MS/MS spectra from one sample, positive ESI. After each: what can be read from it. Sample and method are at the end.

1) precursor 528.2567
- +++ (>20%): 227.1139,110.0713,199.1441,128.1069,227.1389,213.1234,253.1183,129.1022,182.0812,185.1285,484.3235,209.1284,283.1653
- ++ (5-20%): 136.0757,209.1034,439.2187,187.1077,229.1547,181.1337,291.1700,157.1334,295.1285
Fragments with one fitting formula: 157.1334 C8H17N2O+, 136.0757 C8H10NO+, 128.1069 C7H14NO+, 110.0713 C5H8N3+. Commonly read as 136.0757 (tyrosine immonium), 110.0713 (histidine immonium), though other structures fit. No formula scored well. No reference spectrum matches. Observed at 142 s.

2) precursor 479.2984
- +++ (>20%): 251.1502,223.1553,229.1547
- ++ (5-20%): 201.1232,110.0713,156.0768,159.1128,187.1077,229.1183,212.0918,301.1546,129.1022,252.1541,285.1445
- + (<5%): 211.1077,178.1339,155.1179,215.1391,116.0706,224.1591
Ion C23H39N6O5+, likely [M+H]+ of C23H38N6O5; structure open. Class: Polypeptides. Observed at 142 s.
Candidates for C23H38N6O5 [M+H]+, with the chance of each: CC(C)CC(NC(=O)C1CCCN1C(=O)C(CC(C)C)NC(=O)C(N)Cc1cnc[nH]1)C(=O)O (in silico) 0.11; other 0.89

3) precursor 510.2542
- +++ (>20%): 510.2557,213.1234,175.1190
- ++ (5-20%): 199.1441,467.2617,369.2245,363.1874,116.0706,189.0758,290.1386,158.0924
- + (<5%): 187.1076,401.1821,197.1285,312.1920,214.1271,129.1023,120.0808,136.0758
Fragments with one fitting formula: 158.0924 C6H12N3O2+, 116.0706 C5H10NO2+. Candidate ion formulas, none certain: C21H37N5NaO8+ (score 0.25, explains 94%). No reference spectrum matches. Observed at 145 s.

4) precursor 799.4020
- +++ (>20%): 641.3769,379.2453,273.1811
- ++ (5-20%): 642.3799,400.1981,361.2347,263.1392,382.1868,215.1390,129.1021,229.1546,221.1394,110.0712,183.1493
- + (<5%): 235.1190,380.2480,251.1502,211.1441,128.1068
Fragments with one fitting formula: 110.0712 C5H8N3+. No formula scored well. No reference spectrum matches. Observed at 153 s.

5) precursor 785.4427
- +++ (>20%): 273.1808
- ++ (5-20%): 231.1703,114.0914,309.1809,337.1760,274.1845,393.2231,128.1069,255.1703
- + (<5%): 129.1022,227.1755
Fragments with one fitting formula: 128.1069 C7H14NO+, 114.0914 C6H12NO+. No formula scored well. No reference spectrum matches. Observed at 158 s.

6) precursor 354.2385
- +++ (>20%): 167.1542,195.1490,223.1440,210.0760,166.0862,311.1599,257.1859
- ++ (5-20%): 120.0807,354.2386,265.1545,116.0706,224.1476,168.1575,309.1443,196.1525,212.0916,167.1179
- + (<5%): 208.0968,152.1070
Ion C18H32N3O4+, likely [M+H]+ of C18H31N3O4; structure open. Observed at 166 s.

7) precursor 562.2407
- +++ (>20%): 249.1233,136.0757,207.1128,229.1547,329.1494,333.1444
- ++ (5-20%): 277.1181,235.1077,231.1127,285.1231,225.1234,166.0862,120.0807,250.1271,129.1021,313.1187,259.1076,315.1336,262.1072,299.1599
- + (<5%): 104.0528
Fragments with one fitting formula: 136.0757 C8H10NO+. Commonly read as 136.0757 (tyrosine immonium), though other structures fit. No formula scored well. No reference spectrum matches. Observed at 168 s.

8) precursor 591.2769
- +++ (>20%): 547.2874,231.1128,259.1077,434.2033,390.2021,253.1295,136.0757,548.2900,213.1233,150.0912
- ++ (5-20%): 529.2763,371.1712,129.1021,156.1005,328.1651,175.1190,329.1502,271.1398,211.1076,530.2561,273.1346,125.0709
Precursor loses CO2 to 547.2874. Fragments with one fitting formula: 150.0912 C9H12NO+, 136.0757 C8H10NO+, 125.0709 C6H9N2O+. Commonly read as 136.0757 (tyrosine immonium), though other structures fit. No formula scored well. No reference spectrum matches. Observed at 172 s.

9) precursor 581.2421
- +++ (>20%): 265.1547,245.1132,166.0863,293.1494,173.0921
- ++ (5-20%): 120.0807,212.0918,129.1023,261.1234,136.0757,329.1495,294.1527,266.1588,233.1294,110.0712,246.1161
Fragments with one fitting formula: 173.0921 C7H13N2O3+, 136.0757 C8H10NO+, 110.0712 C5H8N3+. No formula scored well. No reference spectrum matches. Observed at 172 s.

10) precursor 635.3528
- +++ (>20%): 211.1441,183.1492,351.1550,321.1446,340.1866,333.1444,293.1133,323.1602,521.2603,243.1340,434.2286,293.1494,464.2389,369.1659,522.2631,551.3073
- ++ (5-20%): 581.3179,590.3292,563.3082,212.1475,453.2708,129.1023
No formula scored well. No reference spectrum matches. Observed at 173 s.

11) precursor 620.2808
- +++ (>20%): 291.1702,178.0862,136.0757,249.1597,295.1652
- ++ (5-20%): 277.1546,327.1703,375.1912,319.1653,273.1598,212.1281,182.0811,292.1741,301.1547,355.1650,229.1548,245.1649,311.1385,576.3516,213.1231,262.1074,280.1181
Fragments with one fitting formula: 136.0757 C8H10NO+. Commonly read as 136.0757 (tyrosine immonium), though other structures fit. Candidate ion formulas, none certain: C30H42N3O11+ (score 0.10, explains 93%). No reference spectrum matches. Observed at 178 s.

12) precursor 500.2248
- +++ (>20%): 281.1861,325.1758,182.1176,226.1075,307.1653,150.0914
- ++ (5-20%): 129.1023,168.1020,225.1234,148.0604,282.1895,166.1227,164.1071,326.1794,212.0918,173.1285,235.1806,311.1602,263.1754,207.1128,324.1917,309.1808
Fragments with one fitting formula: 173.1285 C8H17N2O2+, 166.1227 C10H16NO+, 164.1071 C10H14NO+, 150.0914 C9H12NO+. Candidate ion formulas, none certain: C22H34N3O10+ (score 0.10, explains 93%). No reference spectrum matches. Observed at 180 s.

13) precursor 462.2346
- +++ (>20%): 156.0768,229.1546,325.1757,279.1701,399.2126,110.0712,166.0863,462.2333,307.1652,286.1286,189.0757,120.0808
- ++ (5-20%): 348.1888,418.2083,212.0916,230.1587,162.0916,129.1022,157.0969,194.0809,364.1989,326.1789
Fragments with one fitting formula: 156.0768 C6H10N3O2+, 110.0712 C5H8N3+. Commonly read as 110.0712 (histidine immonium), though other structures fit. Candidate ion formulas, none certain: C22H32N5O6+ (score 0.29, explains 97%). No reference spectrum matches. Observed at 184 s.

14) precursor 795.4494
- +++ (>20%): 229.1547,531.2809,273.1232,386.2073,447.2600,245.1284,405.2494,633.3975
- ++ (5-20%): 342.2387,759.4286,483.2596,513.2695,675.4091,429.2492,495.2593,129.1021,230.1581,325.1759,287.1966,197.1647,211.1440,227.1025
Precursor loses 2 H2O to 759.4286, C6H10O5 to 633.3975. No formula scored well. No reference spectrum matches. Observed at 186 s.

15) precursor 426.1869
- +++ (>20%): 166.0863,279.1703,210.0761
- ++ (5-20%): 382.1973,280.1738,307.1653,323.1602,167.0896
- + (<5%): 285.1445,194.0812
Precursor loses CO2 to 382.1973. Assigned ions: 382.1973 C18H28N3O6+, 279.1703 C15H23N2O3+, 210.0761 C10H12NO4+, 166.0863 C9H12NO2+. Tentative composition C19H28N3O8+. Observed at 188 s.

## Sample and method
Source: Roseateles sp. YR242
Instrument: Q Exactive
This injection: material: culture supernatant; medium: R2A; strain: Roseateles sp. YR242; method: C18 reverse phase, positive mode, Q Exactive; extract: methanol-water (1:1)
Title: Populus trees 153 microbial isolates
